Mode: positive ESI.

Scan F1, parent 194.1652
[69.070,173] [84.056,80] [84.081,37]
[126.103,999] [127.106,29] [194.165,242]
Fragments with one fitting formula: 126.103 C6H12N3+, 84.056 C3H6N3+, 69.070 C5H9+. No confident formula. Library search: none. Elutes at 2.2 min.

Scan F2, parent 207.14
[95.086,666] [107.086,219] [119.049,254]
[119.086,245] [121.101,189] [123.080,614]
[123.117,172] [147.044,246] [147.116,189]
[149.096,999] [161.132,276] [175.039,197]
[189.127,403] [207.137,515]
Fragments with one fitting formula: 107.086 C8H11+, 95.086 C7H11+. No confident formula. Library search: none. Elutes at 1.9 min.

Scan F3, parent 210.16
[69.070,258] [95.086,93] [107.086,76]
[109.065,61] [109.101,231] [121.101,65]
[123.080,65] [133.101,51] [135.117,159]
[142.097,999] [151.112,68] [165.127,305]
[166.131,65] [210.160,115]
Fragments with one fitting formula: 151.112 C10H15O+, 142.097 C6H12N3O+, 135.117 C10H15+, 133.101 C10H13+, 123.080 C8H11O+, 121.101 C9H13+, 109.101 C8H13+, 109.065 C7H9O+, 107.086 C8H11+, 95.086 C7H11+, 69.070 C5H9+. No confident formula. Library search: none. Elutes at 2.2 min.

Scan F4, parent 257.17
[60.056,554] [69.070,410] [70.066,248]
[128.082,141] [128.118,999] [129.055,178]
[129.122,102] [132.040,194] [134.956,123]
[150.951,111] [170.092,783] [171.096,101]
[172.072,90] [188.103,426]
Fragments with one fitting formula: 170.092 C7H12N3O2+, 128.118 C6H14N3+, 70.066 C4H8N+, 69.070 C5H9+. Commonly read as 70.066 (proline immonium), though other structures fit. No confident formula. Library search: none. Elutes at 1.9 min.

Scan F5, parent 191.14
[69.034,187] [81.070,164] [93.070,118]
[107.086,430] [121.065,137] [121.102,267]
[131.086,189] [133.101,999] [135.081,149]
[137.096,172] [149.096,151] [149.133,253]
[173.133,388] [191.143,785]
Fragments with one fitting formula: 149.133 C11H17+, 133.101 C10H13+, 131.086 C10H11+, 81.070 C6H9+, 69.034 C4H5O+. No confident formula. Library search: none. Elutes at 2.1 min.

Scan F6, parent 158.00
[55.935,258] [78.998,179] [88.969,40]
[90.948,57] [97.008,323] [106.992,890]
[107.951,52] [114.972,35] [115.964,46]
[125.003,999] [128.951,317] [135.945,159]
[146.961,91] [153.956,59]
Likely inorganic or metal-containing ion. (p = 0.80). Elutes at 2.2 min.

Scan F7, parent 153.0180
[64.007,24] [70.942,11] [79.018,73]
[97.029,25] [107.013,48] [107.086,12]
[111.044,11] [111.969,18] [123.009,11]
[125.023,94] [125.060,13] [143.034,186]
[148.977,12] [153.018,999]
Fragments with one fitting formula: 125.023 C6H5O3+, 97.029 C5H5O2+, 79.018 C5H3O+. No confident formula. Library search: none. Elutes at 1.8 min.

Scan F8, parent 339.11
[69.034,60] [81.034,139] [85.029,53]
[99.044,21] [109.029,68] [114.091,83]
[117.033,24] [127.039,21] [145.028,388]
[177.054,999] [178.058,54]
Fragments with one fitting formula: 114.091 C6H12NO+, 109.029 C6H5O2+, 85.029 C4H5O2+, 81.034 C5H5O+, 69.034 C4H5O+. No confident formula. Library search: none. Elutes at 2.1 min.

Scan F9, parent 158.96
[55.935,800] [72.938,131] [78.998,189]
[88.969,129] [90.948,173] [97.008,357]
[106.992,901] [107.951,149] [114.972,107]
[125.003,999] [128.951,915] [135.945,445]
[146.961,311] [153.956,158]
Likely inorganic or metal-containing ion. (p = 0.80). Elutes at 2.2 min.

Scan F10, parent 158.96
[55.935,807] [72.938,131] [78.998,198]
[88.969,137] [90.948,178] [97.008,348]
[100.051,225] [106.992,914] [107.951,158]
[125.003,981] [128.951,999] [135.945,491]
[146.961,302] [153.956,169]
Likely inorganic or metal-containing ion. (p = 0.80). Elutes at 1.8 min.

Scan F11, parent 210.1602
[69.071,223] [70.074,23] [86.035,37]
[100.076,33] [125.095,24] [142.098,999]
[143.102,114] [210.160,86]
Fragments with one fitting formula: 142.098 C6H12N3O+, 69.071 C5H9+. No confident formula. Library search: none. Elutes at 2.0 min.

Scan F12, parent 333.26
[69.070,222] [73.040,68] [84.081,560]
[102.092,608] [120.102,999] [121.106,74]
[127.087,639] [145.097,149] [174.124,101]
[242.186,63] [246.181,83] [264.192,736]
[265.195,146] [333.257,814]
Fragments with one fitting formula: 174.124 C7H16N3O2+, 127.087 C6H11N2O+, 120.102 C5H14NO2+, 102.092 C5H12NO+, 84.081 C5H10N+, 73.040 C2H5N2O+, 69.070 C5H9+. Commonly read as 84.081 (lysine or pipecolate immonium), though other structures fit. No confident formula. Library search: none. Elutes at 1.8 min.

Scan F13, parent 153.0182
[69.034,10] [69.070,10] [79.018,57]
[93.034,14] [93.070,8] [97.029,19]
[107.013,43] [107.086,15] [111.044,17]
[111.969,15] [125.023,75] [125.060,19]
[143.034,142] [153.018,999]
Fragments with one fitting formula: 125.023 C6H5O3+, 97.029 C5H5O2+, 93.034 C6H5O+, 79.018 C5H3O+, 69.034 C4H5O+. No confident formula. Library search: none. Elutes at 2.0 min.

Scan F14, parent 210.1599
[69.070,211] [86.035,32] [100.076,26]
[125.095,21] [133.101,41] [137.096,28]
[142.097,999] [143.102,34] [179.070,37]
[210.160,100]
Fragments with one fitting formula: 142.097 C6H12N3O+, 69.070 C5H9+. No confident formula. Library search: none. Elutes at 2.1 min.

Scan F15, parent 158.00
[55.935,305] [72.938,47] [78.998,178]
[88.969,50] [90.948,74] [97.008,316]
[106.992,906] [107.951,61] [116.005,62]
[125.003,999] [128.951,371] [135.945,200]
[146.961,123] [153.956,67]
Likely inorganic or metal-containing ion. (p = 0.80). Elutes at 1.8 min.

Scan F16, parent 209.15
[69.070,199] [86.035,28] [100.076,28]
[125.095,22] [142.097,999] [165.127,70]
Fragments with one fitting formula: 69.070 C5H9+. No confident formula. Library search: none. Elutes at 2.1 min.

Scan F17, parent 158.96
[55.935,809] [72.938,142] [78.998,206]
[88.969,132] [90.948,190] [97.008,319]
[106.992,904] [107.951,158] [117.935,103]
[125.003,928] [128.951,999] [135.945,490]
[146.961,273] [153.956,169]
Likely inorganic or metal-containing ion. (p = 0.80). Elutes at 1.9 min.

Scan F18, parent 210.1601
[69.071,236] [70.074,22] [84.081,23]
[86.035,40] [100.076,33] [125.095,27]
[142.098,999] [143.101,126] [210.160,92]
Fragments with one fitting formula: 142.098 C6H12N3O+, 69.071 C5H9+. No confident formula. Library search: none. Elutes at 2.0 min.

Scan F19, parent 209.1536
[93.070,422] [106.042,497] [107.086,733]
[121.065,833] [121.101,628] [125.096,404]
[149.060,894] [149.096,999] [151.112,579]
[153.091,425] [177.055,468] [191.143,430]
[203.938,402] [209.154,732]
Fragments with one fitting formula: 151.112 C10H15O+, 149.096 C10H13O+, 125.096 C8H13O+, 121.101 C9H13+, 121.065 C8H9O+, 107.086 C8H11+, 93.070 C7H9+. No confident formula. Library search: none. Elutes at 1.8 min.

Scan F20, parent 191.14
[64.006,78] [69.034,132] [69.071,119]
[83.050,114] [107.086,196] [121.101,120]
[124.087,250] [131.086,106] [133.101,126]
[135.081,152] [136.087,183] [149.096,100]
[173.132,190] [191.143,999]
Fragments with one fitting formula: 136.087 C7H10N3+, 133.101 C10H13+, 131.086 C10H11+, 124.087 C6H10N3+, 121.101 C9H13+, 83.050 C5H7O+, 69.071 C5H9+, 69.034 C4H5O+. No confident formula. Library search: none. Elutes at 2.1 min.

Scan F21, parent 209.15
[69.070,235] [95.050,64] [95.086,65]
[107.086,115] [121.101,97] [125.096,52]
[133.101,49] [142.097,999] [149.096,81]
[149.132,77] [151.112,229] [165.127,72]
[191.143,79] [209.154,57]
Fragments with one fitting formula: 69.070 C5H9+. No confident formula. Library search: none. Elutes at 2.1 min.

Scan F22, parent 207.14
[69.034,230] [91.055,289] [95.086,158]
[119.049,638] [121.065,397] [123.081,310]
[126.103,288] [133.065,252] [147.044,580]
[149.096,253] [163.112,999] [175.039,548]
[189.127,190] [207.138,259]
Fragments with one fitting formula: 123.081 C8H11O+, 121.065 C8H9O+, 95.086 C7H11+, 91.055 C7H7+, 69.034 C4H5O+. Commonly read as 91.055 (benzyl or tropylium), though other structures fit. No confident formula. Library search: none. Elutes at 2.0 min.

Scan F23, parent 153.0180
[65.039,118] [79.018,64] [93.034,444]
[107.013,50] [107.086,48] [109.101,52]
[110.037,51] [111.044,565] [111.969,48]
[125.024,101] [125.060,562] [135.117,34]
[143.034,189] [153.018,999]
Fragments with one fitting formula: 125.024 C6H5O3+, 93.034 C6H5O+, 79.018 C5H3O+, 65.039 C5H5+. No confident formula. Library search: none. Elutes at 1.9 min.

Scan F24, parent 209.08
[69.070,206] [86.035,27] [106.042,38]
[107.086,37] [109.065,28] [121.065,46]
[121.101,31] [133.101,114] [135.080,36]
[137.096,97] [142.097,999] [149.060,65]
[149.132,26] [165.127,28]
Fragments with one fitting formula: 142.097 C6H12N3O+, 137.096 C9H13O+, 133.101 C10H13+, 69.070 C5H9+. No confident formula. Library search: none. Elutes at 2.1 min.

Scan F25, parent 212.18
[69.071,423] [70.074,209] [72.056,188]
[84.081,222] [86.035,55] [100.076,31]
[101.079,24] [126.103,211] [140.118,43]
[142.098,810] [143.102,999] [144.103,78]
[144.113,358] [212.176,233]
No confident formula. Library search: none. Elutes at 2.0 min.

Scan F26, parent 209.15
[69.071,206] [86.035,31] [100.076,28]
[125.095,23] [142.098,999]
Fragments with one fitting formula: 69.071 C5H9+. No confident formula. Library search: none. Elutes at 2.0 min.

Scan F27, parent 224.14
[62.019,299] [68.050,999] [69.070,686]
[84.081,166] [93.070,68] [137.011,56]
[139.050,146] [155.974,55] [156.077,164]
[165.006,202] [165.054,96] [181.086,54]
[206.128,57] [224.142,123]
Fragments with one fitting formula: 156.077 C6H10N3O2+, 139.050 C6H7N2O2+, 93.070 C7H9+, 84.081 C5H10N+, 69.070 C5H9+, 68.050 C4H6N+. Commonly read as 84.081 (lysine or pipecolate immonium), though other structures fit. No confident formula. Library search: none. Elutes at 2.0 min.

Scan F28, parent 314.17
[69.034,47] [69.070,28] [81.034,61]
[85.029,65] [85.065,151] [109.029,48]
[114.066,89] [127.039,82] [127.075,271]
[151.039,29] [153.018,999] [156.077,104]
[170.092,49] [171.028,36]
Fragments with one fitting formula: 156.077 C6H10N3O2+, 127.075 C7H11O2+, 127.039 C6H7O3+, 114.066 C4H8N3O+, 85.065 C5H9O+, 85.029 C4H5O2+, 81.034 C5H5O+. No confident formula. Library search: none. Elutes at 2.1 min.

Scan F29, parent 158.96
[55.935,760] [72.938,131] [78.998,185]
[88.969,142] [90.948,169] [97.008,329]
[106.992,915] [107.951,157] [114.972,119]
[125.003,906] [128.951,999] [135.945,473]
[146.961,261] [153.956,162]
Likely inorganic or metal-containing ion. (p = 0.80). Elutes at 2.0 min.

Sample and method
Organism or sample type: Euphorbiaceae
MS platform: Q-Exactive Plus
Preparation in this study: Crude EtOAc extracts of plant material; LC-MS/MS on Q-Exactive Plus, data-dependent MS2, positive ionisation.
Material: plant crude extract
Method: Q-Exactive Plus, ddMS2, positive mode
Setting: New Caledonia
Extract: ethyl acetate
Project: New Caledonian Euphorbiaceae part2
